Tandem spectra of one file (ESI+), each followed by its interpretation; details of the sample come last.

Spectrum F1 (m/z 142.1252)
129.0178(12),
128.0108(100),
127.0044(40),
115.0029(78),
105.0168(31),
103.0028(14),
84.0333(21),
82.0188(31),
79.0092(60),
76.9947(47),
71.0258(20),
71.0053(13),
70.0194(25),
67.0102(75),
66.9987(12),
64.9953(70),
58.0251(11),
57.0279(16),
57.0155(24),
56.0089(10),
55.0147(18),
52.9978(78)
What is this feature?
No formula scored well. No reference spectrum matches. It comes off at 1.2 min.

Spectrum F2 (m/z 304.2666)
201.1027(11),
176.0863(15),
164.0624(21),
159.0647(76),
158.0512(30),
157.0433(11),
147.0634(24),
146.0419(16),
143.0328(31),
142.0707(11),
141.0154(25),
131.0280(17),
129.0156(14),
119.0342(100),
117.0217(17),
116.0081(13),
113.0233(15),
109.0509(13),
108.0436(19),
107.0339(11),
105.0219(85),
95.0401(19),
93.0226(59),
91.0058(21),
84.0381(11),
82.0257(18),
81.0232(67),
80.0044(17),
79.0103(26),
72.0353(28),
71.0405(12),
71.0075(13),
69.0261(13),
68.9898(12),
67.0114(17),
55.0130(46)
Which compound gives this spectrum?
No formula scored well. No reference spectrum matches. It comes off at 1.2 min.

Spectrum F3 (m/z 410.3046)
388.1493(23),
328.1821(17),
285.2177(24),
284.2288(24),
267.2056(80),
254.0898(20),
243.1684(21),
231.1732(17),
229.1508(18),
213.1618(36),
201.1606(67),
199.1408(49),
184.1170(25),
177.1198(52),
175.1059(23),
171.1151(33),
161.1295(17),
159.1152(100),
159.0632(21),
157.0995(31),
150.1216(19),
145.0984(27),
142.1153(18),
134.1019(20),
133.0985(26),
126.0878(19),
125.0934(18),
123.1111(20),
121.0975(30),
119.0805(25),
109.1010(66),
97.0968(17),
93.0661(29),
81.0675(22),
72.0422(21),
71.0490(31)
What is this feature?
Ion formula probably C27H40NO2+. Much of the strong signal is not assigned to this ion. It comes off at 1.3 min.

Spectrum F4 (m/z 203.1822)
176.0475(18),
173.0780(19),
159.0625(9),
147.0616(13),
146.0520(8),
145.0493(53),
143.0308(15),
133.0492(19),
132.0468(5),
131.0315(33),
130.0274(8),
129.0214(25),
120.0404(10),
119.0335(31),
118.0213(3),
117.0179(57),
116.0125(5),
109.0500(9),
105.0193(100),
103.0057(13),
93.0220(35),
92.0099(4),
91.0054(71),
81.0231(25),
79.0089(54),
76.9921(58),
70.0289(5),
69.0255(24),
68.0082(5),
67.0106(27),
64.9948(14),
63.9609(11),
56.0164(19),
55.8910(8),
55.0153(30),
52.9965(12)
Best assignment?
Ion formula probably C12H27S+. Much of the strong signal is not assigned to this ion. It comes off at 1.3 min.

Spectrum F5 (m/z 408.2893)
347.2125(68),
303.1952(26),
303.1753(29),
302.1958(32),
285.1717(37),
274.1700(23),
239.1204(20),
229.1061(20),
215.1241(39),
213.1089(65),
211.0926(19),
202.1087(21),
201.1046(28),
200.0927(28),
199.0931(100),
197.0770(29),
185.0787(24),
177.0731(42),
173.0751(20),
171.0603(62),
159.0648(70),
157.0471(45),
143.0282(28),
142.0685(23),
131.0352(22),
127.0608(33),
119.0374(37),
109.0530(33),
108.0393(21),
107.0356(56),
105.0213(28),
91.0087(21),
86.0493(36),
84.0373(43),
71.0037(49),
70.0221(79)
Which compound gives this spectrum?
No formula scored well. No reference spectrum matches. It comes off at 1.5 min.

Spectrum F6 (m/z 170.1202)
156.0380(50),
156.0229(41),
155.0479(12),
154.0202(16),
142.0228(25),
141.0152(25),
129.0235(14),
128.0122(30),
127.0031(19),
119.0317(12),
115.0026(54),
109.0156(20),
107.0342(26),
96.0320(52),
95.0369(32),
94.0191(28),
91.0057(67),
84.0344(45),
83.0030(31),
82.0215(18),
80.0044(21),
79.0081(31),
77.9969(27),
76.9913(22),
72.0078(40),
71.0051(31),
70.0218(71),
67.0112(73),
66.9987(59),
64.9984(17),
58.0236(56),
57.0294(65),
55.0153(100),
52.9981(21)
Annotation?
No formula scored well. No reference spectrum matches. It comes off at 1.7 min.

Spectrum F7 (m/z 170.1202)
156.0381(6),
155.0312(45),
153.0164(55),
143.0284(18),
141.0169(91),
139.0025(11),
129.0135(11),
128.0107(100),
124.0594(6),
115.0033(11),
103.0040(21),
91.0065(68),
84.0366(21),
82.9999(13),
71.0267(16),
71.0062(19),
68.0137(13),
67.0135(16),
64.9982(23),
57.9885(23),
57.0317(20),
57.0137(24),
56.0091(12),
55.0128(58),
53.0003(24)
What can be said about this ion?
Low-mass fragments fit 68.0137 C3H2NO+. No formula scored well. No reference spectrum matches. It comes off at 1.7 min.

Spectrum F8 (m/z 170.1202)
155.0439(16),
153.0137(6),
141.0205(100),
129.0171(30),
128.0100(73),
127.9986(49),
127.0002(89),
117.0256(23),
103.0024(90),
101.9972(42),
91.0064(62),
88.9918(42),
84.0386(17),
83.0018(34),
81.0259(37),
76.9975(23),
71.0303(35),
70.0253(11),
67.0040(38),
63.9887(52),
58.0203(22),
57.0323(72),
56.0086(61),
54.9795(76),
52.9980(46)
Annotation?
No formula scored well. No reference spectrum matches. It comes off at 1.8 min.

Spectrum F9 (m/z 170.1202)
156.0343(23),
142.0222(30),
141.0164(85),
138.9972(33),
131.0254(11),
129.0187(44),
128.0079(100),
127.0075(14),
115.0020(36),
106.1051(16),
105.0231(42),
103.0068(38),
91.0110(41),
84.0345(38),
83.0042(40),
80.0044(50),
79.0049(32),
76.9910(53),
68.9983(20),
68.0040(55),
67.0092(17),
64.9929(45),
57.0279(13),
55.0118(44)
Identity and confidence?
Mass differences fit CH2O2 + H2O to 106.1051. No formula scored well. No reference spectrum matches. It comes off at 1.9 min.

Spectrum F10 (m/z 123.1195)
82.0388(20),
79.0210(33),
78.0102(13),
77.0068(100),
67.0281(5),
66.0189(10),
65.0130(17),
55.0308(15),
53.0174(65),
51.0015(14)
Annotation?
No formula scored well. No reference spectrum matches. It comes off at 2.1 min.

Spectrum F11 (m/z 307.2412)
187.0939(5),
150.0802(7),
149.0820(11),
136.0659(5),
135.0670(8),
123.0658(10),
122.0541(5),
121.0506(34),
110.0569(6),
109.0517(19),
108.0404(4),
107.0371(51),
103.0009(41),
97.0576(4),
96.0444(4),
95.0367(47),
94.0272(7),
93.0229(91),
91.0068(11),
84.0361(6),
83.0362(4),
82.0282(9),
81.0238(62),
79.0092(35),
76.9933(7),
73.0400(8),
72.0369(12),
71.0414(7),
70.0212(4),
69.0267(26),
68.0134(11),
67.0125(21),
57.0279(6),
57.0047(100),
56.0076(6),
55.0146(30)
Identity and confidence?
Low-mass fragments fit 73.0400 C2H5N2O+, 68.0134 C3H2NO+. No formula scored well. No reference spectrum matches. It comes off at 2.2 min.

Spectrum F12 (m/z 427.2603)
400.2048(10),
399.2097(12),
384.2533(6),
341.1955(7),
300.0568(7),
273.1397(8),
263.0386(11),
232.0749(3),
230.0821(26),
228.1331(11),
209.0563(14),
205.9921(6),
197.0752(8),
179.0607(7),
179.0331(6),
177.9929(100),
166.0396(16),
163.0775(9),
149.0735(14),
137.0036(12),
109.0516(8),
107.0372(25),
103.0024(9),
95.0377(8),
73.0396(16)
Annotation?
Low-mass fragments fit 103.0024 C3H3O4+, 73.0396 C2H5N2O+. No formula scored well. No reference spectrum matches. It comes off at 2.7 min.

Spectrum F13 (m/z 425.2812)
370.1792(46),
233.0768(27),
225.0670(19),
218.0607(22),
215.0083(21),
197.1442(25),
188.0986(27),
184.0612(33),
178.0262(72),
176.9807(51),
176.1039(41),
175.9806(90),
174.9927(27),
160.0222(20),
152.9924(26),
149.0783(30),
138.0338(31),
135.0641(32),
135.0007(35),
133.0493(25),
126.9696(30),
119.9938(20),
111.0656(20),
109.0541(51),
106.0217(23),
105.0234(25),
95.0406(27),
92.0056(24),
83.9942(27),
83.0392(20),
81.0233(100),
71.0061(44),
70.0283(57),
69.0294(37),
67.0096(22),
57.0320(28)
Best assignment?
Low-mass fragments fit 70.0283 C3H4NO+, 57.0320 C3H5O+. No formula scored well. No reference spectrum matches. It comes off at 3.5 min.

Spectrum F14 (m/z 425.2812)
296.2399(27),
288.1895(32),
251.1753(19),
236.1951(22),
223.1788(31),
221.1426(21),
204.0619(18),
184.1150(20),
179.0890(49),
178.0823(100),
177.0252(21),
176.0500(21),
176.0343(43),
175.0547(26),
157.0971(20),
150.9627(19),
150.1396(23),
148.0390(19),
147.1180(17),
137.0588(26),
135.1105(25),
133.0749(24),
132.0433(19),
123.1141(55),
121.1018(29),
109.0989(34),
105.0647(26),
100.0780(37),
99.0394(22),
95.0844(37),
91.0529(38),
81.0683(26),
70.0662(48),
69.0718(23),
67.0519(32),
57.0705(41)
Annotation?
Mass differences fit C5H7NO3 to 296.2399. Low-mass fragments fit 121.1018 C9H13+, 105.0647 C3H9N2O2+, 70.0662 C4H8N+, 57.0705 C4H9+. Often a marker: 70.0662 (proline immonium); isomers are possible. No formula scored well. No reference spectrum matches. It comes off at 3.5 min.

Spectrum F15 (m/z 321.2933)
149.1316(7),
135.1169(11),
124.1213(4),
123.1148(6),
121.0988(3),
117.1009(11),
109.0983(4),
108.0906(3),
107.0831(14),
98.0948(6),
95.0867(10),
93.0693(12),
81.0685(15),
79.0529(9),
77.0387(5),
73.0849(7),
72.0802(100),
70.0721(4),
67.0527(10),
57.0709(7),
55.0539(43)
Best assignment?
Low-mass fragments fit 117.1009 C5H13N2O+, 98.0948 C6H12N+, 95.0867 C7H11+, 77.0387 C6H5+, 72.0802 C4H10N+, 57.0709 C4H9+, 55.0539 C4H7+. No formula scored well. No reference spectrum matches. It comes off at 3.5 min.

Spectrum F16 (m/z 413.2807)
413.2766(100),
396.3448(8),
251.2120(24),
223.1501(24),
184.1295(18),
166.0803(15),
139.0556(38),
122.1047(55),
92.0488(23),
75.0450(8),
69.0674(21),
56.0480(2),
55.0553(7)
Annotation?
Low-mass fragments fit 75.0450 C3H7O2+, 55.0553 C4H7+. No formula scored well. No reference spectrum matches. It comes off at 3.6 min.

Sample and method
Study organism: Marine sponges, algae and tunicates
Study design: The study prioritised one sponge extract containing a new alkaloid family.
Material: marine sponge n-BuOH extract
Method: UPLC-QTOF MS/MS, Agilent 6545
Extract: n-BuOH partition of EtOH extract
Study: Marine Specimens Lab
